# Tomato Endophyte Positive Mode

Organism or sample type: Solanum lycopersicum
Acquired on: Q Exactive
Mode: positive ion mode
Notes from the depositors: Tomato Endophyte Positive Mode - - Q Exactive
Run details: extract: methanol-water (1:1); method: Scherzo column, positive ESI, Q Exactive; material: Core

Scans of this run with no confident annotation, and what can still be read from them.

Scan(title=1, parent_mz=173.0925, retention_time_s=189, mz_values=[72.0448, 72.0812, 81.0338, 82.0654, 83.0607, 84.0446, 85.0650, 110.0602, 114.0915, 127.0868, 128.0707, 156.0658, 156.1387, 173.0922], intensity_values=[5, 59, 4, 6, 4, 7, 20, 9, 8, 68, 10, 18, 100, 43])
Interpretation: Ion formula C7H13N2O3+; adduct and structure open. Likely class: Carboxylic acids and derivatives. (p = 0.97).
Annotated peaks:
- 72.0448: C3H6NO+
- 72.0812: C4H10N+
- 81.0338: C5H5O+ (loss of C2H8N2O2)
- 82.0654: C5H8N+ (loss of C2H5NO3)
- 84.0446: C4H6NO+ (loss of C3H7NO2)
- 85.0650: C5H9O+ (loss of C2H4N2O2)
- 110.0602: C6H8NO+ (loss of CH5NO2)
- 114.0915: C6H12NO+ (loss of CHNO2)
- 127.0868: C6H11N2O+ (loss of CH2O2)
- 128.0707: C6H10NO2+ (loss of CH3NO)
- 156.0658: C7H10NO3+ (loss of NH3)
- 173.0922: C7H13N2O3+ (precursor)

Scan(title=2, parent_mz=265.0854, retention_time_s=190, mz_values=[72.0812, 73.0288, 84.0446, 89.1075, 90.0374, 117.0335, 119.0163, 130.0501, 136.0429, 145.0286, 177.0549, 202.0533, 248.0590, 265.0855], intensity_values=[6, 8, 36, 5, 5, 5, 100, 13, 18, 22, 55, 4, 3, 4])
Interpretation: [M+H]+ of C9H16N2O5S; best candidate, uncertain: Glutamyl-S-methylcysteine, CSCC(NC(=O)CCC(N)C(=O)O)C(=O)O. Likely class: Carboxylic acids and derivatives. (p = 0.65).
Structure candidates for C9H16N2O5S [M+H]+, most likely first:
- Glutamyl-S-methylcysteine, CSCC(NC(=O)CCC(N)C(=O)O)C(=O)O 65%
- none of these 35%
Annotated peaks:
- 72.0812: C4H10N+
- 73.0288: C3H5O2+
- 84.0446: C4H6NO+
- 89.1075: C4H13N2+
- 90.0374: C3H8NS+
- 117.0335: C8H5O+
- 119.0163: C4H7O2S+
- 130.0501: C5H8NO3+
- 136.0429: C4H10NO2S+
- 145.0286: C9H5O2+
- 265.0855: C9H17N2O5S+ (precursor)

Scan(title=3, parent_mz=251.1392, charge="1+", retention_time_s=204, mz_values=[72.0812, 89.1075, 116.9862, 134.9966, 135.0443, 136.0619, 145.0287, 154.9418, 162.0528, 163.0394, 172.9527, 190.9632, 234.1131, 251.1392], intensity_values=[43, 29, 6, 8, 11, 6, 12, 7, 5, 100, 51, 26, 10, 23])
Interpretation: Neutral losses: NH3 to 234.1131. Fragments with one fitting formula: 89.1075 C4H13N2+, 72.0812 C4H10N+.

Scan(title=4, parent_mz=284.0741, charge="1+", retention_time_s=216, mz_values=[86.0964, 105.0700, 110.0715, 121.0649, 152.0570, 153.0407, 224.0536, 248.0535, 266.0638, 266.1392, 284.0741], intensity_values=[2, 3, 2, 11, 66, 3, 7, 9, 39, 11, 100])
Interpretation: Best ion formula, uncertain: C10H15NNaO7+.

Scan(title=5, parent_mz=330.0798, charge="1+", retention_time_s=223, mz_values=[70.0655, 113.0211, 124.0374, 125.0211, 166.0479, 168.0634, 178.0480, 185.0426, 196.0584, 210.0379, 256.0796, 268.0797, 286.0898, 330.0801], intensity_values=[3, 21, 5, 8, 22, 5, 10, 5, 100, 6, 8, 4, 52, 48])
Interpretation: Best ion formula, uncertain: C11H17NNaO9+. This ion alone may not settle the call. (p = 0.85).
Annotated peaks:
- 113.0211: C3H6NaO3+
- 124.0374: C4H7NNaO2+
- 125.0211: C4H6NaO3+
- 166.0479: C6H9NNaO3+
- 168.0634: C6H11NNaO3+
- 178.0480: C7H9NNaO3+
- 185.0426: C6H10NaO5+
- 196.0584: C7H11NNaO4+
- 210.0379: C7H9NNaO5+
- 256.0796: C9H15NNaO6+ (loss of C2H2O3)
- 268.0797: C10H15NNaO6+ (loss of CH2O3)
- 286.0898: C10H17NNaO7+ (loss of CO2)
- 330.0801: C11H17NNaO9+ (precursor)

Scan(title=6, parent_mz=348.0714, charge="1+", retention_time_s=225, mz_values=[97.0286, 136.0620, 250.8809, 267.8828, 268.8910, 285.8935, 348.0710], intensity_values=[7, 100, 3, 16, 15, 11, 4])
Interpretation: [M+H]+ of C10H14N5O7P; best candidate, uncertain: adenosine 5'-monophosphate, Nc1ncnc2c1ncn2C1OC(COP(=O)(O)O)C(O)C1O. Likely class: Purine nucleotides. (p = 0.62).
Structure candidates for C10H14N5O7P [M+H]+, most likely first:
- adenosine 5'-monophosphate, Nc1ncnc2c1ncn2C1OC(COP(=O)(O)O)C(O)C1O 62%
- 7-(5-O-phosphono-ribofuranosyl)-7H-purin-2-amine, N=c1nc2ncn(C3OC(COP(=O)(O)O)C(O)C3O)c2c[nH]1 5%
- Alpha-adenosine monophosphate, Nc1ncnc2ncn(C3OC(COP(=O)(O)O)C(O)C3O)c12 4%
- 2'-Adenylic acid, Nc1ncnc2c1ncn2C1OC(CO)C(O)C1OP(=O)(O)O 3%
- none of these 26%
Annotated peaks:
- 97.0286: C5H5O2+
- 136.0620: C5H6N5+
- 348.0710: C10H15N5O7P+ (precursor)

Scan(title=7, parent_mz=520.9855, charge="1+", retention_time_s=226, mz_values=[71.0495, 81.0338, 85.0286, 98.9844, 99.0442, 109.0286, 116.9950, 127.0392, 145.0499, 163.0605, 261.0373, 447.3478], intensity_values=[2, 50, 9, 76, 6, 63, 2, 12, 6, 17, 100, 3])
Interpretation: Fragments with one fitting formula: 163.0605 C6H11O5+, 145.0499 C6H9O4+, 127.0392 C6H7O3+, 109.0286 C6H5O2+, 99.0442 C5H7O2+, 85.0286 C4H5O2+, 81.0338 C5H5O+. Often a marker: 163.0605 (hexose oxonium); isomers are possible.

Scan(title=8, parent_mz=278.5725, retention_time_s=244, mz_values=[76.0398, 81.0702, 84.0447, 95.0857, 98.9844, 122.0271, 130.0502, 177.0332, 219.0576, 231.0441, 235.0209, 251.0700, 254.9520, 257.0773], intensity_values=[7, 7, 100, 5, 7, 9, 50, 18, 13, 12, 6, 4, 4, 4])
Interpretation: Fragments with one fitting formula: 76.0398 C2H6NO2+.

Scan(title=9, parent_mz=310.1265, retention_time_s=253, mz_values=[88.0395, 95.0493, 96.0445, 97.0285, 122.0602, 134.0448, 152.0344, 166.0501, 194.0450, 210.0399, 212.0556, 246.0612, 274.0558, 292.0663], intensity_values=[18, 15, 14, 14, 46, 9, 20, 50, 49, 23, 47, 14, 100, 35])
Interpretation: Best ion formula, uncertain: C15H20NO6+. (p = 0.74).
Annotated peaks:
- 88.0395: C3H6NO2+
- 95.0493: C6H7O+
- 96.0445: C5H6NO+
- 97.0285: C5H5O2+
- 122.0602: C7H8NO+
- 134.0448: C4H8NO4+
- 152.0344: C7H6NO3+
- 166.0501: C8H8NO3+
- 194.0450: C9H8NO4+
- 210.0399: C9H8NO5+
- 212.0556: C9H10NO5+ (loss of C6H10O)

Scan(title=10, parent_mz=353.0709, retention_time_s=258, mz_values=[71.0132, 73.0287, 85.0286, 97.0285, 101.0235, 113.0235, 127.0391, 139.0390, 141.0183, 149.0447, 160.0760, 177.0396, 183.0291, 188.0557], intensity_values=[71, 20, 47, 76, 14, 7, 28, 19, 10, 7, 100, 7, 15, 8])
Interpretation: C12H17O12+; most likely C12H16O12 as [M+H]+. No structure assigned. (p = 0.71).
Structure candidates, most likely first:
- Digalacturonate, O=C(O)C1OC(OC2C(C(=O)O)OC(O)C(O)C2O)C(O)C(O)C1O as [M+H-H2O]+ 11%
- O=C1OC(CO)C(=O)OC(CO)C(=O)OC(CO)C(=O)OC1CO as [M+H]+ 9%
- O=CC(O)C(O)C(O)C(O)C(=O)OC(C=O)C(O)C(O)C(O)C(=O)O as [M+H-H2O]+ 6%
- O=C1OC(CO)(C(=O)C(O)CO)C(=O)OC(CO)C(=O)OC1CO as [M+H]+ 4%
- none of these 70%
Annotated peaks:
- 71.0132: C3H3O2+
- 73.0287: C3H5O2+
- 85.0286: C4H5O2+
- 97.0285: C5H5O2+
- 101.0235: C4H5O3+
- 113.0235: C5H5O3+
- 127.0391: C6H7O3+
- 139.0390: C7H7O3+
- 141.0183: C6H5O4+
- 149.0447: C5H9O5+
- 177.0396: C6H9O6+
- 183.0291: C8H7O5+

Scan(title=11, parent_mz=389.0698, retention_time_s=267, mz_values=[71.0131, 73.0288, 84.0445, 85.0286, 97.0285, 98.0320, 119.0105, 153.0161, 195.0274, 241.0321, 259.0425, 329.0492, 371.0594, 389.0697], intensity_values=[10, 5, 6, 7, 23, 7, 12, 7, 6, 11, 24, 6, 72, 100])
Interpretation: Best ion formula, uncertain: C13H18NaO12+. A better scan would help confirm this. (p = 0.70).
Annotated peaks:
- 71.0131: C3H3O2+
- 73.0288: C3H5O2+
- 85.0286: C4H5O2+
- 97.0285: C5H5O2+
- 119.0105: C5H4NaO2+
- 153.0161: C5H6NaO4+
- 195.0274: C7H8NaO5+
- 241.0321: C8H10NaO7+
- 259.0425: C8H12NaO8+
- 329.0492: C11H14NaO10+ (loss of C2H4O2)
- 371.0594: C13H16NaO11+ (loss of H2O)
- 389.0697: C13H18NaO12+ (precursor)

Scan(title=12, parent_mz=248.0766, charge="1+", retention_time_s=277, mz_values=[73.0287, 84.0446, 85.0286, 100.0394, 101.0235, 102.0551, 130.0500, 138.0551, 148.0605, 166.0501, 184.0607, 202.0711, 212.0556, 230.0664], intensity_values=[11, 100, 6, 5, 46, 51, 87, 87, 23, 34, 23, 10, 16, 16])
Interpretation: [M+H]+ of C9H13NO7; best candidate, uncertain: N(2)-Succinylglutamate, O=C(O)CCC(=O)NC(CCC(=O)O)C(=O)O. Likely class: Carboxylic acids and derivatives. (p = 0.64).
Structure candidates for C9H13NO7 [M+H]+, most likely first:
- N(2)-Succinylglutamate, O=C(O)CCC(=O)NC(CCC(=O)O)C(=O)O 64%
- none of these 36%
Annotated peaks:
- 73.0287: C3H5O2+
- 84.0446: C4H6NO+
- 85.0286: C4H5O2+
- 100.0394: C4H6NO2+
- 101.0235: C4H5O3+
- 102.0551: C4H8NO2+
- 130.0500: C5H8NO3+
- 138.0551: C7H8NO2+
- 148.0605: C5H10NO4+
- 166.0501: C8H8NO3+ (loss of CH6O4)
- 184.0607: C8H10NO4+ (loss of CH2O2 + H2O)
- 202.0711: C8H12NO5+ (loss of CH2O2)
- 212.0556: C9H10NO5+ (loss of 2 H2O)
- 230.0664: C9H12NO6+ (loss of H2O)

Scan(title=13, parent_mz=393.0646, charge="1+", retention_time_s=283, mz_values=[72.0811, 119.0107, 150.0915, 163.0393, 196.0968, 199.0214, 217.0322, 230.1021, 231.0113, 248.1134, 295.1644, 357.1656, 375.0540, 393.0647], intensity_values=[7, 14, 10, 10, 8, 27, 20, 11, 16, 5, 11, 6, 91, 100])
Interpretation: [M+Na]+ of C12H18O13; a weak lead is Digalacturonate, O=C(O)C1OC(OC2C(C(=O)O)OC(O)C(O)C2O)C(O)C(O)C1O or something close to it. (p = 0.66).
Structure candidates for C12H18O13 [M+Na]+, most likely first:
- Digalacturonate, O=C(O)C1OC(OC2C(C(=O)O)OC(O)C(O)C2O)C(O)C(O)C1O 66%
- O=CC(O)C(O)C(O)C(O)C(=O)OC(C=O)C(O)C(O)C(O)C(=O)O 6%
- none of these 28%
Annotated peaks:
- 119.0107: C5H4NaO2+
- 163.0393: C9H7O3+
- 199.0214: C6H8NaO6+
- 217.0322: C6H10NaO7+
- 231.0113: C6H8NaO8+
- 375.0540: C12H16NaO12+ (loss of H2O)
- 393.0647: C12H18NaO13+ (precursor)

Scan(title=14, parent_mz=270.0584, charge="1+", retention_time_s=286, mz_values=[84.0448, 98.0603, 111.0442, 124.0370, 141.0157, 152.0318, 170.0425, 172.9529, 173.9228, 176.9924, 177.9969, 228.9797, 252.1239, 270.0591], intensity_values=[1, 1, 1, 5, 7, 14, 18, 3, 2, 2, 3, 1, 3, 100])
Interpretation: [M+Na]+ of C9H13NO7; best candidate, uncertain: N(2)-Succinylglutamate, O=C(O)CCC(=O)NC(CCC(=O)O)C(=O)O. Likely class: Carboxylic acids and derivatives. (p = 0.63).
Structure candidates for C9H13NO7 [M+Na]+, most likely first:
- N(2)-Succinylglutamate, O=C(O)CCC(=O)NC(CCC(=O)O)C(=O)O 63%
- none of these 37%
Annotated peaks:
- 84.0448: C4H6NO+
- 98.0603: C5H8NO+
- 111.0442: C6H7O2+
- 124.0370: C4H7NNaO2+
- 141.0157: C4H6NaO4+
- 152.0318: C5H7NNaO3+
- 170.0425: C5H9NNaO4+
- 177.9969: C2H5NNaO7+ (loss of C7H8)
- 270.0591: C9H13NNaO7+ (precursor)

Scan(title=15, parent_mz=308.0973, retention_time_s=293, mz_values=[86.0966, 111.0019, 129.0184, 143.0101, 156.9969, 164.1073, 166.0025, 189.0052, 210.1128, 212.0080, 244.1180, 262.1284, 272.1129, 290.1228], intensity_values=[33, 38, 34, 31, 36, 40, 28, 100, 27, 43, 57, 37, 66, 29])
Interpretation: Fragments with one fitting formula: 164.1073 C10H14NO+, 86.0966 C5H12N+. Often a marker: 86.0966 (leucine or isoleucine immonium); isomers are possible.

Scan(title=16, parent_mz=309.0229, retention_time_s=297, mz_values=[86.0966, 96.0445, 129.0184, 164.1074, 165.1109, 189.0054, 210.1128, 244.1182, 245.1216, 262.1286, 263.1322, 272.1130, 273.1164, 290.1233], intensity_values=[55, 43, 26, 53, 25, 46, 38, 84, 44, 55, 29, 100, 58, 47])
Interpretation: Fragments with one fitting formula: 96.0445 C5H6NO+, 86.0966 C5H12N+. Often a marker: 86.0966 (leucine or isoleucine immonium); isomers are possible.

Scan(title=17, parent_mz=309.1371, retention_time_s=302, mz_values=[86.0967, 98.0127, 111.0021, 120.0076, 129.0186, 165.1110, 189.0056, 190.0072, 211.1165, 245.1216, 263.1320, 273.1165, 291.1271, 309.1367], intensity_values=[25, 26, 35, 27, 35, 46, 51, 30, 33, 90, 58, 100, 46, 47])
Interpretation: Neutral losses: H2O to 291.1271, 2 H2O to 273.1165, CH2O2 to 263.1320, CH2O2 + H2O to 245.1216. Fragments with one fitting formula: 86.0967 C5H12N+. Often a marker: 86.0967 (leucine or isoleucine immonium); isomers are possible.

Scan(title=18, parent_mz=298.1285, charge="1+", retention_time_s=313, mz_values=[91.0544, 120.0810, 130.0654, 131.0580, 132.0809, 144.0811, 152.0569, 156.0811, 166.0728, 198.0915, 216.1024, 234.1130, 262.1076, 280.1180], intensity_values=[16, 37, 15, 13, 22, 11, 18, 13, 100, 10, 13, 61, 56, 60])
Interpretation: C14H20NO6+; most likely C14H19NO6 as [M+H]+. No structure assigned. Likely class: Carboxylic acids and derivatives. (p = 0.96).
Structure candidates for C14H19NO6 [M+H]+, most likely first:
- O=C(O)C(Cc1ccccc1)NCC(=O)C(O)C(O)CO 17%
- O=C(O)C(Cc1ccccc1)NCC1(O)OCC(O)C1O 14%
- none of these 69%
Annotated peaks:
- 91.0544: C7H7+
- 120.0810: C8H10N+
- 130.0654: C9H8N+
- 132.0809: C9H10N+
- 144.0811: C10H10N+
- 156.0811: C11H10N+
- 198.0915: C13H12NO+
- 216.1024: C13H14NO2+ (loss of CH6O4)
- 234.1130: C13H16NO3+ (loss of CH2O2 + H2O)
- 262.1076: C14H16NO4+ (loss of 2 H2O)
- 280.1180: C14H18NO5+ (loss of H2O)

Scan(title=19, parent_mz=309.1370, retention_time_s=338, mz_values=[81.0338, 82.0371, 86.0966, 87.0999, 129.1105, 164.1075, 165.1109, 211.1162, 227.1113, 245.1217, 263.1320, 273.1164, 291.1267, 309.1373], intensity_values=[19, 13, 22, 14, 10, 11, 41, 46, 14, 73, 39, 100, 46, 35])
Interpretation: Neutral losses: H2O to 291.1267, 2 H2O to 273.1164, CH2O2 to 263.1320, CH2O2 + H2O to 245.1217. Fragments with one fitting formula: 164.1075 C10H14NO+, 86.0966 C5H12N+, 81.0338 C5H5O+. Often a marker: 86.0966 (leucine or isoleucine immonium); isomers are possible.

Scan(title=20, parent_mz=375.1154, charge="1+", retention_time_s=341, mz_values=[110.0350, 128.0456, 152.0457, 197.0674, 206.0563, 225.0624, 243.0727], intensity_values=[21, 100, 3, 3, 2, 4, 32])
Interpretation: [M+H]+ of C13H18N4O9; a weak lead is Nc1c(C(=O)NC(CC(=O)O)C(=O)O)ncn1C1OC(CO)C(O)C1O or something close to it. Likely class: Purine nucleosides. (p = 0.52).
Structure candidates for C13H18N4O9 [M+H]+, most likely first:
- Nc1c(C(=O)NC(CC(=O)O)C(=O)O)ncn1C1OC(CO)C(O)C1O 43%
- none of these 57%
Annotated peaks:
- 110.0350: C4H4N3O+
- 128.0456: C4H6N3O2+
- 243.0727: C8H11N4O5+

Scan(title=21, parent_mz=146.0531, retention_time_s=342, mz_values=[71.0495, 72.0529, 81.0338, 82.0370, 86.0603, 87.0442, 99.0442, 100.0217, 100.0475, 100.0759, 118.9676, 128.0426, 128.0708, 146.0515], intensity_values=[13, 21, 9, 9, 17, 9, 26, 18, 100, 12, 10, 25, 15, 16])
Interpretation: Ion formula C6H9O4+; adduct and structure open. What was isolated is the M+1 isotope of that ion.

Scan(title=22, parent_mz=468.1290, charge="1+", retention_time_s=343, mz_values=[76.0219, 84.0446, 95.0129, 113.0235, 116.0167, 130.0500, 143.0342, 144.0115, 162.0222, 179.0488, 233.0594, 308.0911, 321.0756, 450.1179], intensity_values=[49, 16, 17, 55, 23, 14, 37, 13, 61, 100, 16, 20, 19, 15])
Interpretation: C16H26N3O11S+; most likely C16H25N3O11S as [M+H]+. No structure assigned. Likely class: Carboxylic acids and derivatives. (p = 0.76).
Annotated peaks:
- 76.0219: C2H6NS+
- 84.0446: C4H6NO+
- 95.0129: C5H3O2+
- 113.0235: C5H5O3+
- 116.0167: C4H6NOS+
- 130.0500: C5H8NO3+
- 143.0342: C6H7O4+
- 144.0115: C5H6NO2S+
- 162.0222: C5H8NO3S+
- 308.0911: C10H18N3O6S+
- 321.0756: C11H17N2O7S+
- 450.1179: C16H24N3O10S+ (loss of H2O)

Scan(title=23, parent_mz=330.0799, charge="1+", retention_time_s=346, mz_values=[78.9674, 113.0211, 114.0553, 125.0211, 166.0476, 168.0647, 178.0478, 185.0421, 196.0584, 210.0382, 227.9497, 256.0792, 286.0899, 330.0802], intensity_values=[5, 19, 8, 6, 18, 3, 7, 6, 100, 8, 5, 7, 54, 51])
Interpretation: Neutral losses: CO2 to 286.0899. Formula candidates: C11H17NNaO9+, score 0.61. If right, neutral C11H17NO9, [M+Na]+. If C11H17NNaO9+: fragments: 286.0899 C10H17NNaO7+, 256.0792 C9H15NNaO6+, 210.0382 C7H9NNaO5+, 196.0584 C7H11NNaO4+, 185.0421 C6H10NaO5+, 178.0478 C7H9NNaO3+, 166.0476 C6H9NNaO3+, 125.0211 C4H6NaO3+, 114.0553 C5H8NO2+, 113.0211 C3H6NaO3+.

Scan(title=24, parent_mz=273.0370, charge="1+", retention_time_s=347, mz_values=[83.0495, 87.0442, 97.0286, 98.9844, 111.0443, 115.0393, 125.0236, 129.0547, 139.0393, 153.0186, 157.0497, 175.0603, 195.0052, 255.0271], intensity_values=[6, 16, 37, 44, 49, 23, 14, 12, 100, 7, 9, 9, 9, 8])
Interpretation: C7H14O9P+; most likely C7H13O9P as [M+H]+. No structure assigned. (p = 0.81).
Annotated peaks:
- 83.0495: C5H7O+
- 87.0442: C4H7O2+
- 97.0286: C5H5O2+
- 98.9844: H4O4P+
- 111.0443: C6H7O2+
- 115.0393: C5H7O3+
- 125.0236: C6H5O3+
- 129.0547: C6H9O3+
- 139.0393: C7H7O3+
- 175.0603: C7H11O5+ (loss of H3PO4)
- 195.0052: C5H8O6P+ (loss of C2H6O3)
- 255.0271: C7H12O8P+ (loss of H2O)

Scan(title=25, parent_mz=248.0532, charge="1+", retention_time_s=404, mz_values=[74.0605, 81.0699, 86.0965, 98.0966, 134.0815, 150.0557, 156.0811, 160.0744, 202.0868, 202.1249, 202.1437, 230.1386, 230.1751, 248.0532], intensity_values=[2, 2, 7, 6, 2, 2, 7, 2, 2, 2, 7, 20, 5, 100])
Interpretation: Ion formula C10H11NNaO5+; adduct and structure open. This ion alone may not settle the call.

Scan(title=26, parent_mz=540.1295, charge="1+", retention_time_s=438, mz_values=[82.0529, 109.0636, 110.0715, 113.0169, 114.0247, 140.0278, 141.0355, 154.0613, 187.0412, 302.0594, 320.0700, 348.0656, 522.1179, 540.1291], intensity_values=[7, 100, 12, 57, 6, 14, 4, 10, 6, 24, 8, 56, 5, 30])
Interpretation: Fragments with one fitting formula: 154.0613 C6H8N3O2+, 110.0715 C5H8N3+. Formula candidates: C22H26N3O11S+, score 0.23.

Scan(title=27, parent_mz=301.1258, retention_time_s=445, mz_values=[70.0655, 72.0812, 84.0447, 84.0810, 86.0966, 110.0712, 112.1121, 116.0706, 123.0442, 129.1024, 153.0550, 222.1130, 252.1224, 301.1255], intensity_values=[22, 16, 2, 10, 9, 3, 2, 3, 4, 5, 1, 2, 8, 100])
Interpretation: Fragments with one fitting formula: 129.1024 C6H13N2O+, 123.0442 C7H7O2+, 116.0706 C5H10NO2+, 112.1121 C7H14N+, 110.0712 C5H8N3+, 86.0966 C5H12N+, 84.0810 C5H10N+, 84.0447 C4H6NO+, 72.0812 C4H10N+, 70.0655 C4H8N+. Often a marker: 86.0966 (leucine or isoleucine immonium), 84.0810 (lysine or pipecolate immonium), 70.0655 (proline immonium); isomers are possible. Formula candidates: C10H17N6O5+, score 0.21.

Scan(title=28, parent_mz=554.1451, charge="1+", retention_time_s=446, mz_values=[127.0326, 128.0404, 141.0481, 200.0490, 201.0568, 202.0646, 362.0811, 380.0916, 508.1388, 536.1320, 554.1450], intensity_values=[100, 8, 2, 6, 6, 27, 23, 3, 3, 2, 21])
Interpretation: Formula candidates: C23H28N3O11S+, score 0.37.

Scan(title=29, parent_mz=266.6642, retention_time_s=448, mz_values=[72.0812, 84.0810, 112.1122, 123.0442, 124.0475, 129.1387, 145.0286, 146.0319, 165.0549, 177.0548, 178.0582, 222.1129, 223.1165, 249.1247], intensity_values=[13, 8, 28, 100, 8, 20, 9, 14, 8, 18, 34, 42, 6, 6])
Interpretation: Not annotated.
